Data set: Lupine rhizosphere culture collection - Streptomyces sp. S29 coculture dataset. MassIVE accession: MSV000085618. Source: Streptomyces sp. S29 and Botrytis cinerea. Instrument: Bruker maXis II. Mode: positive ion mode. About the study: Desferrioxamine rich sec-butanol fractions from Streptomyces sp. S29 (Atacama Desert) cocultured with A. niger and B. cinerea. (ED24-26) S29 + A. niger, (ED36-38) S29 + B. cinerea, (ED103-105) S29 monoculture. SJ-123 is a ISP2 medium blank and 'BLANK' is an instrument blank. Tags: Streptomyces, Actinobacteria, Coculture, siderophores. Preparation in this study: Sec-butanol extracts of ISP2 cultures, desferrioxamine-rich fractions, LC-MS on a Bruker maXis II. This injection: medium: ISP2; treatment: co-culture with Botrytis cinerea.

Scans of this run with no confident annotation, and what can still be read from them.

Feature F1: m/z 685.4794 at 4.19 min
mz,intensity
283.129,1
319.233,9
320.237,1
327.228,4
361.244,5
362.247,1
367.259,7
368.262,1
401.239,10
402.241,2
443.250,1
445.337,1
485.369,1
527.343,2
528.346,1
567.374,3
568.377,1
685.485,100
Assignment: Ranked ion formulas (unconfirmed): C35H65N4O9+ (95% of fragment height). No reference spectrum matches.

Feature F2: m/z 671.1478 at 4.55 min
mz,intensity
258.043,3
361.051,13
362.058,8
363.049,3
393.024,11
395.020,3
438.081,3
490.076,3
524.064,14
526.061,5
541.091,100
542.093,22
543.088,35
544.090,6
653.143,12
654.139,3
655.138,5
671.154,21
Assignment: Ranked ion formulas (unconfirmed): C22H32N4O18P+ (91% of fragment height). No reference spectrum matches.

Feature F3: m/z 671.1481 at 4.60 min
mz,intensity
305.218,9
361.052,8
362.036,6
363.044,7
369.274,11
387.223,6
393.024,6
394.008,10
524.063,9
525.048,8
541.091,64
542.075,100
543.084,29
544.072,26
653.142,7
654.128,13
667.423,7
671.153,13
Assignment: Ranked ion formulas (unconfirmed): C22H32N4O18P+ (77% of fragment height). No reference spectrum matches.

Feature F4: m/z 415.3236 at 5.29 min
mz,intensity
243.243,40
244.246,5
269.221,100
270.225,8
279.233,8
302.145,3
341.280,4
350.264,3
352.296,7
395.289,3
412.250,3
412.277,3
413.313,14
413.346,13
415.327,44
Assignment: No confident formula. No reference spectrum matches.
